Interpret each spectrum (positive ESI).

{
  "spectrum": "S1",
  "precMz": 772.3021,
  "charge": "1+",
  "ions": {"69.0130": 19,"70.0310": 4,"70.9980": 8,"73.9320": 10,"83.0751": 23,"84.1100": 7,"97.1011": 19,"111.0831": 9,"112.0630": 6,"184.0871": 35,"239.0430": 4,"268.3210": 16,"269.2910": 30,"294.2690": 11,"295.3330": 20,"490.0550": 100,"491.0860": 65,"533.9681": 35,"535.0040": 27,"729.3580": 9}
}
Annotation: Tentative composition C35H50NO18+. Eluted at 1327 s.

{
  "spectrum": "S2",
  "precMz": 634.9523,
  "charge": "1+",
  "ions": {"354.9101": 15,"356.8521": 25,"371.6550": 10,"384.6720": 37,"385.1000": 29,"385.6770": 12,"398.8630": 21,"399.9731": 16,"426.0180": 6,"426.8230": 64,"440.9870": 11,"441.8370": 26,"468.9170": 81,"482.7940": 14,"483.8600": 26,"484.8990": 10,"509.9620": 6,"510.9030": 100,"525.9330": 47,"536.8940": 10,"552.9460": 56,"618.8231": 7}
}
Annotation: Likely inorganic or metal-containing ion. Confidence 0.65. Eluted at 1330 s.

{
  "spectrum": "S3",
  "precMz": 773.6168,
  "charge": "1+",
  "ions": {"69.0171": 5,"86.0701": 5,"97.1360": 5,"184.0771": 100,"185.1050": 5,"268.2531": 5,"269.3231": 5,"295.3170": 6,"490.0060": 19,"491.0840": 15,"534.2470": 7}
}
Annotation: Tentative composition C43H86N2O7P+. Eluted at 1330 s.

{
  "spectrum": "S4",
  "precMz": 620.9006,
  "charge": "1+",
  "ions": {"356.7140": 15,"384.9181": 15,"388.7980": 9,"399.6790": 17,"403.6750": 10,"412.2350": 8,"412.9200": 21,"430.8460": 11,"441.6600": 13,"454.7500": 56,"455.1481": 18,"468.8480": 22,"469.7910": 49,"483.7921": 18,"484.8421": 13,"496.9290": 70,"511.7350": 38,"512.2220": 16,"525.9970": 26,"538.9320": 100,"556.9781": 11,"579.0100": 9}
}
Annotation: Likely inorganic or metal-containing ion. Confidence 0.65. Eluted at 1330 s.

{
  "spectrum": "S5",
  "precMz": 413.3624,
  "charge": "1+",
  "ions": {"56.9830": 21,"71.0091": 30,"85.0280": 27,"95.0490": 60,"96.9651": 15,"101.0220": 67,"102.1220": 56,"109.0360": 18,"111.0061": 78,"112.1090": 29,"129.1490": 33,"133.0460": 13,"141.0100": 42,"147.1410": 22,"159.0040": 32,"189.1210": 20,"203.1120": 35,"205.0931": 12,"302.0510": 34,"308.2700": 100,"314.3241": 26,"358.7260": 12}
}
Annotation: Tentative composition C25H49O4+. Much of the strong signal is not assigned to this ion. Eluted at 1330 s.

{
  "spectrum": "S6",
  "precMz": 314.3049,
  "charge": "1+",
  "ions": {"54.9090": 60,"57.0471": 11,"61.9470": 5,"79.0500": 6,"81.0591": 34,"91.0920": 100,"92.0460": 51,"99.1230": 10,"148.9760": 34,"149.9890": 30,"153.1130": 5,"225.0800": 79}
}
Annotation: Tentative composition C19H40NO2+. Much of the strong signal is not assigned to this ion. Eluted at 1330 s.

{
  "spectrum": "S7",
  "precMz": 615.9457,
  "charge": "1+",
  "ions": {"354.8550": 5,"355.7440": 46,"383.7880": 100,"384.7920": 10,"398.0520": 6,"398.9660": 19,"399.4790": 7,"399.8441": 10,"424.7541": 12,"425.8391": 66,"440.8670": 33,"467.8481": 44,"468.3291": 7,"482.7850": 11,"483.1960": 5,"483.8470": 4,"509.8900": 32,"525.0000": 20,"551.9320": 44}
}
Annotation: Likely inorganic or metal-containing ion. Confidence 0.65. Eluted at 1331 s.

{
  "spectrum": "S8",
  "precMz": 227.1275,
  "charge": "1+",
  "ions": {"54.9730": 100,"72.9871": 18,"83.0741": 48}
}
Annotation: Composition C12H19O4+; not identified further. This scan alone may not settle the call. Much of the strong signal is not assigned to this ion. Eluted at 1331 s.

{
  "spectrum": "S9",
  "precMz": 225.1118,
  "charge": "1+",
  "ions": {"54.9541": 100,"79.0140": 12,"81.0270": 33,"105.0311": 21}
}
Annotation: Composition C12H17O4+; not identified further. This scan alone may not settle the call. Much of the strong signal is not assigned to this ion. Eluted at 1331 s.

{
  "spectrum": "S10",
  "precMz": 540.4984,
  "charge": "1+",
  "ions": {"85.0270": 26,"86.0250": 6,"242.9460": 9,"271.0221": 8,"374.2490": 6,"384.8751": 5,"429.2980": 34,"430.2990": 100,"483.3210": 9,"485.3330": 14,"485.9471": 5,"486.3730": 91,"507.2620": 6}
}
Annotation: Tentative composition C33H66NO4+. Much of the strong signal is not assigned to this ion. Eluted at 1331 s.

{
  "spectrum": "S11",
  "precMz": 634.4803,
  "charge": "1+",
  "ions": {"86.1180": 5,"104.1060": [59, "C5H14NO+"],"107.1030": 13,"109.1210": 4,"184.0311": 100,"185.0620": 20,"193.1160": 7,"258.9980": 9,"337.2290": 4,"340.7931": 4,"365.1490": 4,"507.5150": 5,"509.3510": 4,"525.5171": 7,"576.3890": 4,"579.4010": 16,"617.4720": 45}
}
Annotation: Tentatively the lipid LPC 26:1 (C34H68NO7P, [M+H]+). Confidence 0.57. Eluted at 1331 s.

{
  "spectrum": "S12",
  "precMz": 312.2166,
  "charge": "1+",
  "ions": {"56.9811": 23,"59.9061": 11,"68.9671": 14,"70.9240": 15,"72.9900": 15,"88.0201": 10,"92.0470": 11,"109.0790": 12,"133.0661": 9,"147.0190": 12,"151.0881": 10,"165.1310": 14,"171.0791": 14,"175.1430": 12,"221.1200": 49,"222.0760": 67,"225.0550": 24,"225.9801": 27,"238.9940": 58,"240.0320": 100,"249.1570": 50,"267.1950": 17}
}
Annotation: Tentative composition C17H30NO4+. Eluted at 1331 s.

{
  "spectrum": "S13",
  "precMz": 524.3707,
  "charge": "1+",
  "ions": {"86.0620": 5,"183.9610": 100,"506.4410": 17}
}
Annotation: Tentative composition C26H55NO7P+. Much of the strong signal is not assigned to this ion. Eluted at 1332 s.

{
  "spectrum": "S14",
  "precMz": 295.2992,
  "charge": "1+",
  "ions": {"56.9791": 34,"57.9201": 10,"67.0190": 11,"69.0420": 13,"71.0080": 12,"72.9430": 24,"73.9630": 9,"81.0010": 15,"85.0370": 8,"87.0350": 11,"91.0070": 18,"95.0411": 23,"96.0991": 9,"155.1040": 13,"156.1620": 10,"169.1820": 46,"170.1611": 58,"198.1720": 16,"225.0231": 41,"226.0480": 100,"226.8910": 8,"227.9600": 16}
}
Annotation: Composition C20H39O+; not identified further. This scan alone may not settle the call. Much of the strong signal is not assigned to this ion. Eluted at 1332 s.

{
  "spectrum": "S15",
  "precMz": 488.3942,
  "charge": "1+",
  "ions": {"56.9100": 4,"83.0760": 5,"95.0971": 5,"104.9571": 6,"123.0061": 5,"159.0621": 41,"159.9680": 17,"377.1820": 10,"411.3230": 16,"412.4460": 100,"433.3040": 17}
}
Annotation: Composition C27H54NO6+; not identified further. This scan alone may not settle the call. Much of the strong signal is not assigned to this ion. Eluted at 1332 s.

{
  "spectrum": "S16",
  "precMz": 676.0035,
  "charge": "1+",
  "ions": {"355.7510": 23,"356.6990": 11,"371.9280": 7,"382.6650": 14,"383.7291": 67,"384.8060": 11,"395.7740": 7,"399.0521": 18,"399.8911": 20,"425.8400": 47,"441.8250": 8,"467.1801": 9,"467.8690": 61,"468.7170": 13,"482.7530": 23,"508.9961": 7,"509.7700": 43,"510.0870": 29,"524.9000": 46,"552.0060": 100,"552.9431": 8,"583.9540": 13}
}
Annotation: Likely inorganic or metal-containing ion. Confidence 0.65. Eluted at 1332 s.

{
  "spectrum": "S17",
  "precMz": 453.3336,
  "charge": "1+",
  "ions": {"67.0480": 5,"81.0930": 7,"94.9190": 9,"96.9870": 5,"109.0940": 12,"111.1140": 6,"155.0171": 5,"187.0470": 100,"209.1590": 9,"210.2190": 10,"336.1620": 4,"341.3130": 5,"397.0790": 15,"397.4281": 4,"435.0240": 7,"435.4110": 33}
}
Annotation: Tentative composition C28H46NaO3+. This ion alone may not settle the call. Eluted at 1332 s.

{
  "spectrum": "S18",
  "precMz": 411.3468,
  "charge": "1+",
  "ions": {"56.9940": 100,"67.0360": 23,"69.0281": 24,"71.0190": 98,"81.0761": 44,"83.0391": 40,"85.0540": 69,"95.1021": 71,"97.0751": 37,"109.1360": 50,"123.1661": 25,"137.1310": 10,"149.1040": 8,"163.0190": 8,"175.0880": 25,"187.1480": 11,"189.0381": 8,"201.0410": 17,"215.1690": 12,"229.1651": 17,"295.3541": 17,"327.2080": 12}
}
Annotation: Composition C25H47O4+; not identified further. This scan alone may not settle the call. Much of the strong signal is not assigned to this ion. Eluted at 1333 s.

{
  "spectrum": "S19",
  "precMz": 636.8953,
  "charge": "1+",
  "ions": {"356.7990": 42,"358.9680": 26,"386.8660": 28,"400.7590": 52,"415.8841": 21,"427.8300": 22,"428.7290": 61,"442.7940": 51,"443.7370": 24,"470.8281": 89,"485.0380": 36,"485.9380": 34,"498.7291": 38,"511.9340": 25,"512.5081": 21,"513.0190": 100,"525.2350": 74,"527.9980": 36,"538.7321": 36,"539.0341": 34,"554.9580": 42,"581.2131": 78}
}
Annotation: Likely inorganic or metal-containing ion. Confidence 0.65. Eluted at 1333 s.

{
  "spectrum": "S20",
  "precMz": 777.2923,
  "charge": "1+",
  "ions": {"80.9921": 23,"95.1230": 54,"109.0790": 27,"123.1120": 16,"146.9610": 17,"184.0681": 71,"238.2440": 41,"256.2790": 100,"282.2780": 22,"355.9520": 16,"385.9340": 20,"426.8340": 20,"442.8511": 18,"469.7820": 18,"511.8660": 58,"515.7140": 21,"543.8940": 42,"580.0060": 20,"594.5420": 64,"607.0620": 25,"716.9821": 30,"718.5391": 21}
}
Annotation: Tentative composition C33H49N2O19+. This ion alone may not settle the call. Much of the strong signal is not assigned to this ion. Eluted at 1333 s.

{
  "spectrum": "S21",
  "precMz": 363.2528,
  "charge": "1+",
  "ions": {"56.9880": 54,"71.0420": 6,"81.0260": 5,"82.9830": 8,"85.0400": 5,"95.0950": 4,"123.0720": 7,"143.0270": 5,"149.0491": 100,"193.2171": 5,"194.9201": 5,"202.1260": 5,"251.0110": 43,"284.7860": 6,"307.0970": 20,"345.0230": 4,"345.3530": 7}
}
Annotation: Tentative composition C22H35O4+. This scan alone may not settle the call. Much of the strong signal is not assigned to this ion. Eluted at 1333 s.

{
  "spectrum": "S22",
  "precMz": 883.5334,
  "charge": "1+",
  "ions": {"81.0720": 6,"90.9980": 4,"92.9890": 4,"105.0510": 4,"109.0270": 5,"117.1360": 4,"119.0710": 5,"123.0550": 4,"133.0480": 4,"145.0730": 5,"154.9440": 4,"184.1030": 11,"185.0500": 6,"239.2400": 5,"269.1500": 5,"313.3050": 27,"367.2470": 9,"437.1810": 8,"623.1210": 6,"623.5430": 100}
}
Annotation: Composition C47H80O13P+; not identified further. This scan alone may not settle the call. Eluted at 1333 s.

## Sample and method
Source: Homo sapiens
Mass spectrometer: Orbitrap Eclipse
This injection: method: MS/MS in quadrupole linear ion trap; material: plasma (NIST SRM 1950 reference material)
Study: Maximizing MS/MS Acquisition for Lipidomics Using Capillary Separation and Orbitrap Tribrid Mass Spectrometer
Keywords: lipidomics, nanoLC, tribrid instrument
